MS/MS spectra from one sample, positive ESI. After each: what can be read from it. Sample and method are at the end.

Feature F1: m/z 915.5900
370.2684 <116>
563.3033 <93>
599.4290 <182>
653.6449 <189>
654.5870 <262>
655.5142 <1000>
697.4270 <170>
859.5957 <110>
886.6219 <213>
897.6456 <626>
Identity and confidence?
Best ion formula, uncertain: C49H88O13P+. This scan alone may not settle the call. RT 1625 s.

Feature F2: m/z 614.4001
91.0536 <1000> = C7H7+
95.0848 <63> = C7H11+
97.1003 <37>
105.0328 <109> = C7H5O+
105.0691 <23>
109.1000 <42> = C8H13+
111.0433 <138> = C6H7O2+
119.0850 <24>
123.1158 <25>
129.0536 <172> = C6H9O3+
Which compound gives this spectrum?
Likely formula C36H52O7 ([M+NH4]+, ion C36H56NO7+). (p = 0.86). RT 1609 s.

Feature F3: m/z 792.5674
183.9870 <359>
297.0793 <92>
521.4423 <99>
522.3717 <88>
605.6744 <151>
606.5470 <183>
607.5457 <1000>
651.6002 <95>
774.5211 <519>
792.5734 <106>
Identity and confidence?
Best ion formula, uncertain: C42H83NO10P+. This scan alone may not settle the call. RT 1595 s.

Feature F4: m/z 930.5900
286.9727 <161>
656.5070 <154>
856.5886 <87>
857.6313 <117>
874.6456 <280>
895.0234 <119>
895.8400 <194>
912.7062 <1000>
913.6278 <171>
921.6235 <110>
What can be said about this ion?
Best ion formula, uncertain: C49H87NO13P+. What was isolated is the M+2 isotope of that ion. RT 1572 s.

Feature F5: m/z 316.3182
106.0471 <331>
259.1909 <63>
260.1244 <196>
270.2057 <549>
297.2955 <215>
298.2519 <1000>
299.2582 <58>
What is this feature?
Best ion formula, uncertain: C19H42NO2+. RT 1633 s.

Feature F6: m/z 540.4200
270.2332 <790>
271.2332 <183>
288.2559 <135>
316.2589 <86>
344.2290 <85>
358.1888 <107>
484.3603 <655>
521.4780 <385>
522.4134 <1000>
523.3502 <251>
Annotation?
Tentative formulas, best first: C31H58NO6+, score 0.17. RT 1607 s.

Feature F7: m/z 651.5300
171.0614 <93>
183.0684 <89>
185.0486 <84>
213.0868 <83>
267.1714 <117> = C19H23O+
293.1870 <107> = C21H25O+
341.2826 <1000> = C24H37O+
367.2419 <203>
595.3445 <167>
633.5685 <134>
Best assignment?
Best ion formula, uncertain: C43H71O4+. (p = 0.80). RT 1622 s.

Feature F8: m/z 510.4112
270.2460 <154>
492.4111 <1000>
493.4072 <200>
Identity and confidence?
Best ion formula, uncertain: C30H56NO5+. Some main peaks are unassigned, so the spectrum may be mixed. RT 1570 s.

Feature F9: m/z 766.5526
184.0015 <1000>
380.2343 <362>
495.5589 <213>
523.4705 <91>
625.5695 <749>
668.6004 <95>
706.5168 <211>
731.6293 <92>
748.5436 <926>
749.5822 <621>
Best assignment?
Best ion formula, uncertain: C40H81NO10P+. This scan alone may not settle the call. RT 1587 s.

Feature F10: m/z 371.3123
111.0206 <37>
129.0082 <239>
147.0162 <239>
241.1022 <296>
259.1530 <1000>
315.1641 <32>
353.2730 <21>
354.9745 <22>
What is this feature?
Composition C22H43O4+; not identified further. This scan alone may not settle the call. Some main peaks are unassigned, so the spectrum may be mixed. RT 1586 s.

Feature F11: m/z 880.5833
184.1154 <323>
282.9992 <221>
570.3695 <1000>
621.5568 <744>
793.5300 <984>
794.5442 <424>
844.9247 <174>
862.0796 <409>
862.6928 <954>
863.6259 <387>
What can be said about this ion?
Best ion formula, uncertain: C45H87NO13P+. RT 1621 s.

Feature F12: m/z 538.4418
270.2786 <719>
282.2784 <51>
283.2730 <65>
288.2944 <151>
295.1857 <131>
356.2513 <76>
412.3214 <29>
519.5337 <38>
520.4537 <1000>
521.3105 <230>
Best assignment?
Best ion formula, uncertain: C32H60NO5+. This scan alone may not settle the call. RT 1609 s.

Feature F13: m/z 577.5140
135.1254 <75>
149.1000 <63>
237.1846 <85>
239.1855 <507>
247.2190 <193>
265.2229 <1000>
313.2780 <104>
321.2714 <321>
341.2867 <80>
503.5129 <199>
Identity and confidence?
Composition C37H69O4+; not identified further. This scan alone may not settle the call. RT 1608 s.

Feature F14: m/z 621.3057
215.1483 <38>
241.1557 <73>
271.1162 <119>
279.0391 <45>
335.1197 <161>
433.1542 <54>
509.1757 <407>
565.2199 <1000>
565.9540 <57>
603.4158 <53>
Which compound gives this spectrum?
Composition C33H51O7P2+; not identified further. This scan alone may not settle the call. Some main peaks are unassigned, so the spectrum may be mixed. RT 1634 s.

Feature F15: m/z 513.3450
270.2769 <42>
401.2206 <215> = C24H34O3P+
457.2831 <1000> = C28H42O3P+ (loss of C4H8)
513.3455 <136> = C32H50O3P+ precursor
What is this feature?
Best ion formula, uncertain: C32H50O3P+. (p = 0.72). RT 1605 s.
Candidates for C32H49O3P [M+H]+, with the chance of each: CC(C)COp1oc2c(C(C)(C)C)cc(C(C)(C)C)cc2c2cc(C(C)(C)C)cc(C(C)(C)C)c2o1: 0.12; CCCCOp1oc2c(C(C)(C)C)cc(C(C)(C)C)cc2c2cc(C(C)(C)C)cc(C(C)(C)C)c2o1 (in silico): 0.08; CC(C)COp1oc2c(CC(C)C)cc(CC(C)C)cc2c2cc(CC(C)C)cc(CC(C)C)c2o1: 0.04; not listed: 0.76

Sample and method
Species: Homo sapiens
Acquired on: LTQ Orbitrap Velos
Preparation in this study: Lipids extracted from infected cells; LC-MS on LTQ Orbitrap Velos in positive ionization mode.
Strain: 2B4
Material: cells
Treatment: mock infection
Dose: MOI 5
Method: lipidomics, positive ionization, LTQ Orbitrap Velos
Time: 36 h post-infection
Dataset: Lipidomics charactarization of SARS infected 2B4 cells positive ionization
Keywords: proteomics
MassIVE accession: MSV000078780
